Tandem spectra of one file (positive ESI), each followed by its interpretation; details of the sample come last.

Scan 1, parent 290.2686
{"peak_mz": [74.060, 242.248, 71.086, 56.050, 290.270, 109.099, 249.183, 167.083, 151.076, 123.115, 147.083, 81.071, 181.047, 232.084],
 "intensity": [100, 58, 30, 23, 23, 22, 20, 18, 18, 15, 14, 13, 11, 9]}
Tentative composition C16H36NO3+. (p = 0.66). RT 5.8 min.
Assigned peaks: m/z 56.050 C3H6N+; m/z 71.086 C5H11+; m/z 74.060 C3H8NO+; m/z 242.248 C15H32NO+ (CH4O2 lost); m/z 290.270 C16H36NO3+ precursor

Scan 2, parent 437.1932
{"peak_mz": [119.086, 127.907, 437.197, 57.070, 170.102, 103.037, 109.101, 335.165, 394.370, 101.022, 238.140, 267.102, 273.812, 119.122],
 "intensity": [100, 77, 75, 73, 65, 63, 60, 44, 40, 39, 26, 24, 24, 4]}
Fragments with one fitting formula: 119.086 C9H11+, 109.101 C8H13+, 57.070 C4H9+. RT 5.8 min.

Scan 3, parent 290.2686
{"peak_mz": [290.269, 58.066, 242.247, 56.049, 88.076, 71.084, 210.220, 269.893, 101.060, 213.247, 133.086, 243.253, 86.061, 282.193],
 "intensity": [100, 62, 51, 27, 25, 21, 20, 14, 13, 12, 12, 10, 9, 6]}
C16H36NO3+; most likely C16H35NO3 as [M+H]+. No structure assigned. (p = 0.72). RT 5.8 min.
Chance of each structure for C16H35NO3 [M+H]+: N,N-bis(2-hydroxyethyl)dodecan-1-amine oxide, CCCCCCCCCCCC[N+]([O-])(CCO)CCO (0.36); other (0.64)
Assigned peaks: m/z 56.049 C3H6N+; m/z 58.066 C3H8N+; m/z 86.061 C4H8NO+; m/z 88.076 C4H10NO+; m/z 101.060 C5H9O2+ (C11H27NO lost); m/z 242.247 C15H32NO+ (CH4O2 lost); m/z 290.269 C16H36NO3+ precursor

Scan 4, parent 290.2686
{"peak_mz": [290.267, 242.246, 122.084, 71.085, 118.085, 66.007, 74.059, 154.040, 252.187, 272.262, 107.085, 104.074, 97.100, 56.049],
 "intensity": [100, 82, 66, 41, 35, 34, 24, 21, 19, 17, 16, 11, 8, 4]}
Fragments with one fitting formula: 118.085 C5H12NO2+, 71.085 C5H11+. RT 5.9 min.

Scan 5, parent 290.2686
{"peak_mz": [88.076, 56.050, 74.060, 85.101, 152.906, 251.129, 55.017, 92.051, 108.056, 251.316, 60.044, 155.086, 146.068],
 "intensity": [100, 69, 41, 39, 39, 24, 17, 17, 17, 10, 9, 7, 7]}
The ion is C16H36NO3+. (p = 0.92). RT 5.9 min.
Chance of each structure: 16-hydroxypalmitic acid, O=C(O)CCCCCCCCCCCCCCCO as [M+NH4]+ (0.30); CCCCCC(C)(C)CNCC(O)COC(C)COC as [M+H]+ (0.03); Hexadecanoic acid, 8-hydroxy-, (S)-, CCCCCCCCC(O)CCCCCCC(=O)O as [M+NH4]+ (0.03); other (0.64)
Assigned peaks: m/z 55.017 C3H3O+; m/z 56.050 C3H6N+; m/z 60.044 C2H6NO+; m/z 74.060 C3H8NO+; m/z 85.101 C6H13+; m/z 88.076 C4H10NO+

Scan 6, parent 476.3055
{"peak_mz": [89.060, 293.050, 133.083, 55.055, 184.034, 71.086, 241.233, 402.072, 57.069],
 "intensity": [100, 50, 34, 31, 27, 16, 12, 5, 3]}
Likely decaethylene glycol, OCCOCCOCCOCCOCCOCCOCCOCCOCCOCCO (C20H42O11, [M+NH4]+). (p = 0.83). RT 5.9 min.
Chance of each structure for C20H42O11 [M+NH4]+: decaethylene glycol, OCCOCCOCCOCCOCCOCCOCCOCCOCCOCCO (0.83); other (0.17)
Assigned peaks: m/z 55.055 C4H7+; m/z 71.086 C5H11+; m/z 89.060 C4H9O2+ (piece *CCOCCO)

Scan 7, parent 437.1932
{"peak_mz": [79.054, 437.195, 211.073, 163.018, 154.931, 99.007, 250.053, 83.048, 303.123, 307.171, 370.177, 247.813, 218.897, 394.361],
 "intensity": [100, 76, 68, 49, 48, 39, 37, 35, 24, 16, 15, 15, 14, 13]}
Tentative composition C24H30NaO6+. This scan alone may not settle the call. (p = 0.88). RT 5.9 min.
Chance of each structure for C24H30O6 [M+Na]+: Eplerenone, COC(=O)C1CC2=CC(=O)CCC2(C)C23OC2CC2(C)C(CCC24CCC(=O)O4)C13 (0.36); other (0.64)
Assigned peaks: m/z 79.054 C6H7+; m/z 83.048 C5H7O+; m/z 99.007 C4H3O3+; m/z 211.073 C12H12NaO2+; m/z 303.123 C17H19O5+ (C7H11NaO lost); m/z 370.177 C22H26O5+•; m/z 437.195 C24H30NaO6+ precursor

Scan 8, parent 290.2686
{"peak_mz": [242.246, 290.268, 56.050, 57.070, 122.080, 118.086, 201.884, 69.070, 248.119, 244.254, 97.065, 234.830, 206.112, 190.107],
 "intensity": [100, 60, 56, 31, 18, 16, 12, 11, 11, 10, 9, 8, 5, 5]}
C16H36NO3+; most likely C16H35NO3 as [M+H]+. No structure assigned. (p = 0.81). RT 5.9 min.
Chance of each structure for C16H32O3 [M+NH4]+: hydroxyhexadecanoate, CCCCCCCCCCCCCCC(O)C(=O)O (0.11); Hexadecanoic acid, 8-hydroxy-, (S)-, CCCCCCCCC(O)CCCCCCC(=O)O (0.05); 7-hydroxyhexadecanoic acid, CCCCCCCCCC(O)CCCCCC(=O)O (0.04); Jalapinolic acid, CCCCCC(O)CCCCCCCCCC(=O)O (0.03); other (0.77)
Assigned peaks: m/z 56.050 C3H6N+; m/z 57.070 C4H9+; m/z 69.070 C5H9+; m/z 97.065 C6H9O+ (C10H27NO2 lost); m/z 118.086 C5H12NO2+ (C11H24O lost); m/z 242.246 C15H32NO+ (CH4O2 lost); m/z 290.268 C16H36NO3+ precursor

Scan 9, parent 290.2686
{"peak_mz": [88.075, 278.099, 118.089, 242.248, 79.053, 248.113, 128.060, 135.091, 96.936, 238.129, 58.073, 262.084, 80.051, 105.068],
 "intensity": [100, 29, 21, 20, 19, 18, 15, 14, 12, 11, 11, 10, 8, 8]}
C16H36NO3+; most likely C16H35NO3 as [M+H]+. No structure assigned. Some main peaks are unassigned, so the spectrum may be mixed. RT 5.9 min.

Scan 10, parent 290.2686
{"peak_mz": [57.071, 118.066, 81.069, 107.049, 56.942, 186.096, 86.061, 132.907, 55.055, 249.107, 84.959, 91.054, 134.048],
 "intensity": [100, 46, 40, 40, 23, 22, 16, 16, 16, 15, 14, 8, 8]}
The ion is C16H36NO3+. This scan alone may not settle the call. RT 5.9 min.

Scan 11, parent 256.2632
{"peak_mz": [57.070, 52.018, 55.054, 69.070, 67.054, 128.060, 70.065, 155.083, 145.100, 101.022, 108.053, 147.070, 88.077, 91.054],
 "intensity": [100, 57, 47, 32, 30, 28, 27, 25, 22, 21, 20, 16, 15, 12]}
C16H34NO+; most likely C16H33NO as [M+H]+. No structure assigned. (p = 0.81). RT 5.9 min.
Assigned peaks: m/z 55.054 C4H7+; m/z 57.070 C4H9+ (C12H25NO lost); m/z 67.054 C5H7+ (C11H27NO lost); m/z 69.070 C5H9+ (C11H25NO lost); m/z 70.065 C4H8N+ (C12H26O lost)

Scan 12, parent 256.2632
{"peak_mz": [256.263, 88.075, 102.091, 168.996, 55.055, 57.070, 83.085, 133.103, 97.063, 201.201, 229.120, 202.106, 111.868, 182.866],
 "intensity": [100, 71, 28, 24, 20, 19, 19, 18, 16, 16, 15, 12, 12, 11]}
C16H34NO+; most likely C16H33NO as [M+H]+. No structure assigned. (p = 0.86). RT 5.9 min.
Assigned peaks: m/z 55.055 C4H7+; m/z 57.070 C4H9+ (C12H25NO lost); m/z 83.085 C6H11+ (C10H23NO lost); m/z 88.075 C4H10NO+ (C12H24 lost); m/z 102.091 C5H12NO+ (C11H22 lost); m/z 256.263 C16H34NO+ precursor

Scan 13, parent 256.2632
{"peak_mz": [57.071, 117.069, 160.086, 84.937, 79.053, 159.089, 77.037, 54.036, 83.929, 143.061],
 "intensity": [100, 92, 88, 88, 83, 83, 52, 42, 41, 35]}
Tentative composition C16H34NO+. Some main peaks are unassigned, so the spectrum may be mixed. RT 5.9 min.

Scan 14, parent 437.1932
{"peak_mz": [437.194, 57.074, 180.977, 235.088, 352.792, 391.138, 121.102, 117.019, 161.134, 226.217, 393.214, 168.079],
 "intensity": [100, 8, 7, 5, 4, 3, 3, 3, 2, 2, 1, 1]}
Tentative composition C24H30NaO6+. This scan alone may not settle the call. RT 5.9 min.

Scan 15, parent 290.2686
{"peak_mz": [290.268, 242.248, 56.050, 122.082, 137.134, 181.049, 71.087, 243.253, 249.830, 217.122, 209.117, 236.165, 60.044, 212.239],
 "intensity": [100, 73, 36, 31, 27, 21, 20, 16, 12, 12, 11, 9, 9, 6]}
C16H36NO3+; most likely C16H35NO3 as [M+H]+. No structure assigned. (p = 0.75). RT 5.9 min.
Assigned peaks: m/z 56.050 C3H6N+; m/z 60.044 C2H6NO+; m/z 122.082 C4H12NO3+ (C12H24 lost); m/z 242.248 C15H32NO+ (CH4O2 lost); m/z 290.268 C16H36NO3+ precursor

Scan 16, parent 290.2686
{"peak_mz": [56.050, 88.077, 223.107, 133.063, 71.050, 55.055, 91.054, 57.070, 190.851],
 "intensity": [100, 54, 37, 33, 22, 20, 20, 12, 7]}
Tentative composition C16H36NO3+. (p = 0.78). RT 5.9 min.
Chance of each structure for C16H32O3 [M+NH4]+: 16-hydroxypalmitic acid, O=C(O)CCCCCCCCCCCCCCCO (0.30); Hexadecanoic acid, 8-hydroxy-, (S)-, CCCCCCCCC(O)CCCCCCC(=O)O (0.04); other (0.66)
Assigned peaks: m/z 55.055 C4H7+; m/z 56.050 C3H6N+; m/z 57.070 C4H9+; m/z 91.054 C7H7+ (C9H29NO3 lost)

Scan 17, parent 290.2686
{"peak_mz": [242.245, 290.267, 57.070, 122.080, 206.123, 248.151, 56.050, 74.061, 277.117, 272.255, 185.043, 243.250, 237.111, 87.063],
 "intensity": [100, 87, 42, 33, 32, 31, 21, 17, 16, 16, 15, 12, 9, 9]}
C16H36NO3+; most likely C16H35NO3 as [M+H]+. No structure assigned. RT 6.0 min.

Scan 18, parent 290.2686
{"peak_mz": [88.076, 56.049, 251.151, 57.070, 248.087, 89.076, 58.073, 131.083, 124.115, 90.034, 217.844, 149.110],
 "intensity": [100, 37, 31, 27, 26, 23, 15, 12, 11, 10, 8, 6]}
Tentative composition C16H36NO3+. (p = 0.78). RT 6.0 min.
Chance of each structure for C16H32O3 [M+NH4]+: hexadecaneperoxoic acid, CCCCCCCCCCCCCCCC(=O)OO (0.06); Hexadecanoic acid, 8-hydroxy-, (S)-, CCCCCCCCC(O)CCCCCCC(=O)O (0.04); 10-hydroxypalmitic acid, CCCCCCC(O)CCCCCCCCC(=O)O (0.03); other (0.87)
Assigned peaks: m/z 56.049 C3H6N+; m/z 57.070 C4H9+; m/z 88.076 C4H10NO+

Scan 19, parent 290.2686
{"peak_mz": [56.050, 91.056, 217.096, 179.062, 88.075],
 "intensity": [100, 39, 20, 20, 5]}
Tentative composition C16H36NO3+. (p = 0.89). RT 6.0 min.
Chance of each structure for C16H32O3 [M+NH4]+: 16-hydroxypalmitic acid, O=C(O)CCCCCCCCCCCCCCCO (0.26); Hexadecanoic acid, 8-hydroxy-, (S)-, CCCCCCCCC(O)CCCCCCC(=O)O (0.04); other (0.70)
Assigned peaks: m/z 56.050 C3H6N+; m/z 88.075 C4H10NO+

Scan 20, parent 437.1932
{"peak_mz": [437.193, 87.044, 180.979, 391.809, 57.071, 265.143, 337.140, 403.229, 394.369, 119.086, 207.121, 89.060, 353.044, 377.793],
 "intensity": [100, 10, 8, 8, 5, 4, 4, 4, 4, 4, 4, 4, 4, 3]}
Tentative composition C24H30NaO6+. This scan alone may not settle the call. RT 6.0 min.

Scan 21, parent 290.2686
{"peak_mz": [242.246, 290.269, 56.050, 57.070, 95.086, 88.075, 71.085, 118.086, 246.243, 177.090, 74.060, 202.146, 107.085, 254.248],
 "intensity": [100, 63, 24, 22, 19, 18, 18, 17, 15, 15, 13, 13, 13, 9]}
C16H36NO3+; most likely C16H35NO3 as [M+H]+. No structure assigned. (p = 0.75). RT 6.0 min.
Assigned peaks: m/z 56.050 C3H6N+; m/z 57.070 C4H9+; m/z 71.085 C5H11+; m/z 74.060 C3H8NO+; m/z 88.075 C4H10NO+; m/z 95.086 C7H11+ (C9H25NO3 lost); m/z 107.085 C8H11+ (C8H25NO3 lost); m/z 118.086 C5H12NO2+ (C11H24O lost); m/z 246.243 C14H32NO2+ (C2H4O lost); m/z 254.248 C16H32NO+ (2 H2O lost); m/z 290.269 C16H36NO3+ precursor

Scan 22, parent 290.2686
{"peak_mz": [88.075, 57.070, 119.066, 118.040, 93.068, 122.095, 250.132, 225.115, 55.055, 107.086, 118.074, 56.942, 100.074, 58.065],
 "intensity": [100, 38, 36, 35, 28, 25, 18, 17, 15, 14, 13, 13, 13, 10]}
The ion is C16H36NO3+. RT 6.0 min.

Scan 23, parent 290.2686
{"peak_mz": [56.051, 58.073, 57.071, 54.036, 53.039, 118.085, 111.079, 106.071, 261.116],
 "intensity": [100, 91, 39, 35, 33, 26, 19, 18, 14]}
Tentative composition C16H36NO3+. This scan alone may not settle the call. RT 6.0 min.

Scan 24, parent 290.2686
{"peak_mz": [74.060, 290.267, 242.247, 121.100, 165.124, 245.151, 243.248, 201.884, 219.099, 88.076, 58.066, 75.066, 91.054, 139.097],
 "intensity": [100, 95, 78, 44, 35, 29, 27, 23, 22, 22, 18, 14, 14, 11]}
C16H36NO3+; most likely C16H35NO3 as [M+H]+. No structure assigned. (p = 0.80). RT 6.0 min.
Assigned peaks: m/z 58.066 C3H8N+; m/z 74.060 C3H8NO+; m/z 88.076 C4H10NO+; m/z 91.054 C7H7+ (C9H29NO3 lost); m/z 121.100 C9H13+ (C7H23NO3 lost); m/z 242.247 C15H32NO+ (CH4O2 lost); m/z 290.267 C16H36NO3+ precursor

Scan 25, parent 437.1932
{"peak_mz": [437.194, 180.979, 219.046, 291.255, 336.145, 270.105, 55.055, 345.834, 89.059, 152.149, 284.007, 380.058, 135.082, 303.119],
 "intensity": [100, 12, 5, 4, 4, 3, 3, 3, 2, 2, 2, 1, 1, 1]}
Tentative composition C24H30NaO6+. This scan alone may not settle the call. RT 6.0 min.

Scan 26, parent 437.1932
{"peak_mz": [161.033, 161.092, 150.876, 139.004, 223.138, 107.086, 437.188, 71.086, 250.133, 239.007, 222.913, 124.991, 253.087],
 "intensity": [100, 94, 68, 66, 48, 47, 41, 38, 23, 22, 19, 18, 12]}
Tentative composition C24H30NaO6+. This scan alone may not settle the call. Some main peaks are unassigned, so the spectrum may be mixed. RT 6.0 min.

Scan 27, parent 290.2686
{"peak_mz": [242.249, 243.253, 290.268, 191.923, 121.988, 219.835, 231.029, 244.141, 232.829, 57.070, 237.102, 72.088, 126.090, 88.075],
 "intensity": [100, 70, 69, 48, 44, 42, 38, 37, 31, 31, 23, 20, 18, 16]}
C16H36NO3+; most likely C16H35NO3 as [M+H]+. No structure assigned. Some main peaks are unassigned, so the spectrum may be mixed. RT 6.0 min.

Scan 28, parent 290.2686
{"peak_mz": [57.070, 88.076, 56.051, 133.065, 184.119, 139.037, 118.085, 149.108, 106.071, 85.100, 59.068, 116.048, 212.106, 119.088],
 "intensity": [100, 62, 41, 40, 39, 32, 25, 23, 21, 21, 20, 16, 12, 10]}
C16H36NO3+; most likely C16H35NO3 as [M+H]+. No structure assigned. RT 6.0 min.

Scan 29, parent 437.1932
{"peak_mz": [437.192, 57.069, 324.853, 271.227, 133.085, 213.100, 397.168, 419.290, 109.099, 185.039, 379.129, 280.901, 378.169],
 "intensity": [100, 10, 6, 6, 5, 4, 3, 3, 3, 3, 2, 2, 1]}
Tentative composition C24H30NaO6+. This scan alone may not settle the call. RT 6.0 min.

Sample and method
Sample origin: Tunicata
Instrument: 6545 Q-TOF LC/MS
Preparation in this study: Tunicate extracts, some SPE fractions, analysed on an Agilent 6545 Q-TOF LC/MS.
This injection: method: Agilent 6545 Q-TOF LC/MS; material: tunicate
Data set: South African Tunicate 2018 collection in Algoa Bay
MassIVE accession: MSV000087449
